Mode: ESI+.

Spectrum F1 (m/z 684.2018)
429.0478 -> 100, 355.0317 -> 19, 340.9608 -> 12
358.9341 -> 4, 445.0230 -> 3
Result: Reads as siloxane background ion. This scan alone may not settle the call. RT 1303 s.

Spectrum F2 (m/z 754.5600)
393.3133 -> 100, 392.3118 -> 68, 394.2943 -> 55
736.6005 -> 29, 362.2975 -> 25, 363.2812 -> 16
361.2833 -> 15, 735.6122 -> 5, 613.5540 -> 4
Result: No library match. Formula candidates: C46H76NO7+ (score 0.56, explains 77%). The first would be C46H75NO7 as [M+H]+. Assuming C46H76NO7+: fragment formulas: 613.5540 C41H73O3+, 394.2943 C23H40NO4+, 393.3133 C28H41O+. RT 1314 s.

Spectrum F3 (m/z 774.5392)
731.5388 -> 100 <C44H76O6P+ (HNCO lost)>, 633.5704 -> 18, 184.0896 -> 13
651.5909 -> 8, 414.2793 -> 7 <C29H36NO+>, 481.2648 -> 4
463.2418 -> 2, 185.0559 -> 2
Result: Best ion formula, uncertain: C45H77NO7P+. RT 1317 s.

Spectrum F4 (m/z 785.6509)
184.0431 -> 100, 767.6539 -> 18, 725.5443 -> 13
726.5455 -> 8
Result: Probably SM 40:2;O2, C45H89N2O6P, as [M+H]+. RT 1322 s.

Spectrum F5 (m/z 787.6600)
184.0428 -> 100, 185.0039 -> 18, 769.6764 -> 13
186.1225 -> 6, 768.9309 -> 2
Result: Tentatively the lipid SM 40:2;O2 (C45H89N2O6P, [M+H]+). What was isolated is the M+2 isotope of that ion. RT 1323 s.

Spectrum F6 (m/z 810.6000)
627.5317 -> 100, 184.0733 -> 86, 751.5240 -> 75 <C41H77NaO8P+ (C3H9N lost)>
146.9818 -> 74 <C2H5NaO4P+>, 810.5985 -> 55 <precursor>, 605.5501 -> 41
750.5688 -> 10, 626.5746 -> 8, 467.2527 -> 4
625.5741 -> 2
Result: Best ion formula, uncertain: C44H86NNaO8P+. This scan alone may not settle the call. RT 1324 s.

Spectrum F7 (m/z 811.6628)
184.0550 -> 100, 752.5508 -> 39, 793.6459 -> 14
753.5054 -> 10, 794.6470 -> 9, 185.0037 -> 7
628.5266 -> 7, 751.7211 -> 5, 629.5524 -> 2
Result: Ion formula C47H92N2O6P+; adduct and structure open. This scan alone may not settle the call. Much of the strong signal is not assigned to this ion. RT 1331 s.

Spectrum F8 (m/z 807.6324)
624.5683 -> 100, 748.5609 -> 38 <C42H80NNaO6P+ (C3H9N lost)>, 146.9818 -> 10 <C2H5NaO4P+>
807.6354 -> 3 <precursor>, 584.5767 -> 2, 602.5864 -> 2
Result: Tentatively the lipid SM 40:2;O2 (C45H89N2O6P, [M+Na]+). RT 1342 s.

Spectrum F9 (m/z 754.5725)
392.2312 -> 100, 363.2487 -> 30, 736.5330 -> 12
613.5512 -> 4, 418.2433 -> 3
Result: Ion formula C43H81NO7P+; adduct and structure open. Class: Glycerophospholipids. This scan alone may not settle the call. RT 1347 s.

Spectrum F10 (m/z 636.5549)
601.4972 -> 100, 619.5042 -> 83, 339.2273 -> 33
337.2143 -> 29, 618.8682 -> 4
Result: Best ion formula, uncertain: C39H74NO5+. Much of the strong signal is not assigned to this ion. RT 1348 s.

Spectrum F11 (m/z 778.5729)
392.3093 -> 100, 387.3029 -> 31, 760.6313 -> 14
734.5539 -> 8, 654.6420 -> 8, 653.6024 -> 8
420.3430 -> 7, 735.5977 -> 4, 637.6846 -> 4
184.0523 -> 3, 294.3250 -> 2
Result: Ion formula C45H81NO7P+; adduct and structure open. This scan alone may not settle the call. RT 1349 s.

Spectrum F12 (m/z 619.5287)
619.5294 -> 100 <precursor>, 527.4821 -> 64 <C36H63O2+ (C3H8O3 lost)>, 545.4929 -> 60 <C36H65O3+ (C3H6O2 lost)>
601.5190 -> 44 <C39H69O4+ (H2O lost)>, 95.0853 -> 23 <C7H11+>, 109.1010 -> 17 <C8H13+>
121.1011 -> 13 <C9H13+>, 135.1169 -> 13 <C10H15+>, 123.1168 -> 13 <C9H15+>
97.1010 -> 12 <C7H13+>, 509.4714 -> 10 <C36H61O+>, 149.1326 -> 10 <C11H17+>
263.2371 -> 9 <C18H31O+>, 337.2736 -> 8 <C21H37O3+>
Result: Best ion formula, uncertain: C39H71O5+. RT 1353 s.

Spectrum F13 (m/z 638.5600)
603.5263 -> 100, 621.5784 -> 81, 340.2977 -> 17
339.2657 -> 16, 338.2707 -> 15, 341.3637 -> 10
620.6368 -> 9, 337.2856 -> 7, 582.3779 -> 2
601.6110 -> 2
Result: Best ion formula, uncertain: C39H74NO5+. What was isolated is the M+2 isotope of that ion. RT 1353 s.

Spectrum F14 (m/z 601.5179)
601.5183 -> 100 <precursor>, 95.0853 -> 23 <C7H11+>, 109.1010 -> 17 <C8H13+>
263.2368 -> 13 <C18H31O+>, 545.4930 -> 13 <C36H65O3+ (C3H4O lost)>, 135.1168 -> 12 <C10H15+>
121.1011 -> 11 <C9H13+>, 123.1167 -> 10 <C9H15+>, 527.4819 -> 8 <C36H63O2+ (C3H6O2 lost)>
265.2526 -> 8 <C18H33O+>, 149.1325 -> 8 <C11H17+>, 97.1009 -> 7 <C7H13+>
137.1325 -> 5 <C10H17+>, 93.0696 -> 4 <C7H9+>
Result: C39H69O4+; most likely C39H70O5 as [M+H-H2O]+. No structure assigned. RT 1357 s.

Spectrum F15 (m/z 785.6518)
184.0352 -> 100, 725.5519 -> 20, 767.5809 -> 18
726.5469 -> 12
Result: Best ion formula, uncertain: C45H90N2O6P+. This scan alone may not settle the call. RT 1359 s.

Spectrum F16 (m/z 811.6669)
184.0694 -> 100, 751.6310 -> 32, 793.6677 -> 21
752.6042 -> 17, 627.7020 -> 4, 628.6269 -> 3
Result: Best ion formula, uncertain: C47H92N2O6P+. RT 1361 s.

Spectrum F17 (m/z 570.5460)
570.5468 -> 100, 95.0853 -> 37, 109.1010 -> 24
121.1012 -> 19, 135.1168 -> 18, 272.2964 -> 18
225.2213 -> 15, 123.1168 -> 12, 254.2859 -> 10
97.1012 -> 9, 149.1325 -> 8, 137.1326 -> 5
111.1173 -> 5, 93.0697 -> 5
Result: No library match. Formula candidates: C35H72NO4+ (score 0.42, explains 81%). By mass alone: 149.1325 C11H17+, 137.1326 C10H17+, 135.1168 C10H15+, 123.1168 C9H15+, 121.1012 C9H13+, 111.1173 C8H15+, 109.1010 C8H13+, 97.1012 C7H13+, 95.0853 C7H11+, 93.0697 C7H9+. RT 1362 s.

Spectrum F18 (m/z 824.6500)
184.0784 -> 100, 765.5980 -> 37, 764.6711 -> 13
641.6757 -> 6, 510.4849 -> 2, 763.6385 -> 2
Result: Best ion formula, uncertain: C48H91NO7P+. Much of the strong signal is not assigned to this ion. RT 1364 s.

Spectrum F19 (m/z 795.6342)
612.5684 -> 100, 736.5618 -> 34 <C41H80NNaO6P+ (C3H9N lost)>, 146.9818 -> 14 <C2H5NaO4P+>
572.5764 -> 3, 590.5875 -> 2, 795.6356 -> 2 <precursor>
Result: C44H89N2NaO6P+; most likely C44H89N2O6P as [M+Na]+. No structure assigned. Class: Sphingolipids. RT 1365 s.

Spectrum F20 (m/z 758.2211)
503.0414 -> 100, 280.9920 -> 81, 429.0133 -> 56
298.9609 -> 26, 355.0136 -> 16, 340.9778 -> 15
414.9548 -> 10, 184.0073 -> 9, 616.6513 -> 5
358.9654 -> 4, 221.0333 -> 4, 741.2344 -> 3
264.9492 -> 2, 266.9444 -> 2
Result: Reads as siloxane background ion. This scan alone may not settle the call. RT 1366 s.

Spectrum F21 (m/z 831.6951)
184.0214 -> 100, 813.6567 -> 60, 446.3032 -> 39
447.2974 -> 35 <C22H44N2O5P+>, 772.5070 -> 10, 385.2420 -> 9
386.2516 -> 9, 184.9183 -> 4, 465.4291 -> 3
575.4664 -> 2, 801.8511 -> 2
Result: Best ion formula, uncertain: C47H96N2O7P+. This scan alone may not settle the call. RT 1366 s.

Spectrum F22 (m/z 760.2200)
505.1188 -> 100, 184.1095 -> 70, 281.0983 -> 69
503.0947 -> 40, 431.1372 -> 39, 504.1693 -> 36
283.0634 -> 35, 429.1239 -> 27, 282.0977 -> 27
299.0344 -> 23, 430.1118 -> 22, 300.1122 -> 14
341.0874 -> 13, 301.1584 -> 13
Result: Reads as siloxane background ion. This scan alone may not settle the call. RT 1368 s.

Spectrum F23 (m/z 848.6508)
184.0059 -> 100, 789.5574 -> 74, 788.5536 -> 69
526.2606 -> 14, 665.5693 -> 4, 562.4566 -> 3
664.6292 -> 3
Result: Ion formula C50H91NO7P+; adduct and structure open. This scan alone may not settle the call. Much of the strong signal is not assigned to this ion. RT 1368 s.

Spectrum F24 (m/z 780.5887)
392.2616 -> 100, 389.2851 -> 39 <C28H37O+>, 762.6052 -> 12
639.5828 -> 5 <C40H80O3P+>, 721.4990 -> 3, 294.2674 -> 3
Result: Best ion formula, uncertain: C45H83NO7P+. This scan alone may not settle the call. RT 1370 s.

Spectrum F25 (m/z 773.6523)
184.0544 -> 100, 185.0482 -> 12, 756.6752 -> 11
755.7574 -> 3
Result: Best ion formula, uncertain: C44H90N2O6P+. This scan alone may not settle the call. Much of the strong signal is not assigned to this ion. RT 1372 s.

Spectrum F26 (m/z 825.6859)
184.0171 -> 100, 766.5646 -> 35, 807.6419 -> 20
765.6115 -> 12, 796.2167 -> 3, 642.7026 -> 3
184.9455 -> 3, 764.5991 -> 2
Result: Best ion formula, uncertain: C48H94N2O6P+. This scan alone may not settle the call. RT 1375 s.

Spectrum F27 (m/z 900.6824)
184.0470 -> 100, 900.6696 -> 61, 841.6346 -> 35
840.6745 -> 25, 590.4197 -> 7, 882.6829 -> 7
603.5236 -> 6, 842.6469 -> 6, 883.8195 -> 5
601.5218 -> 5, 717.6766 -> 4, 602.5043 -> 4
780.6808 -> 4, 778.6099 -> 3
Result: Best ion formula, uncertain: C54H95NO7P+. This scan alone may not settle the call. RT 1375 s.

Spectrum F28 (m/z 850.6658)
184.0146 -> 100 <C7H7NO3P+>, 791.5409 -> 4, 790.5823 -> 3
564.4296 -> 3
Result: Best ion formula, uncertain: C50H93NO7P+. This scan alone may not settle the call. RT 1377 s.

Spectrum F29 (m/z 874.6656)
814.6553 -> 100, 815.6282 -> 71 <C50H88O6P+ (C2H5NO lost)>, 184.0131 -> 43
526.3493 -> 11, 813.6598 -> 8, 874.6691 -> 6 <precursor>
690.6004 -> 3, 588.5211 -> 3, 691.6709 -> 2
Result: Best ion formula, uncertain: C52H93NO7P+. This scan alone may not settle the call. RT 1379 s.

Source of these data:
MS platform: LTQ Velos ETD
Method: LC-MS/MS lipidomics, positive mode
Run type: pooled QC
Title: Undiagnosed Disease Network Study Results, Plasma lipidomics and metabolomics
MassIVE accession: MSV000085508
